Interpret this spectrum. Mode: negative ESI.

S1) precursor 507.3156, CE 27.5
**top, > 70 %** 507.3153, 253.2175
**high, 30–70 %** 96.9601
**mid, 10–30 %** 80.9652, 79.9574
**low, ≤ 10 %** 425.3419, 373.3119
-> Ion formula probably C29H47O5S-. Confidence 0.52.
Annotated peaks: 80.9652: HO3S- | 96.9601: HO4S- | 253.2175: C16H29O2- | 507.3153: precursor
Ranked candidates for C29H48O5S [M-H]-: CCC12C(=O)CC(C(C)CCCC(C)C)C1(C)CCC1C2=CCC2CC(OS(=O)(=O)O)CCC21C 11% | CCCC(CS(=O)(=O)O)Oc1c(C)c(C)c2c(c1C)CCC(C)(C=CCC(C)CCCC(C)C)O2 3% | other 86%

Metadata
Source given for the study: Coptis chinensis
Mass spectrometer: Q Exactive
Title: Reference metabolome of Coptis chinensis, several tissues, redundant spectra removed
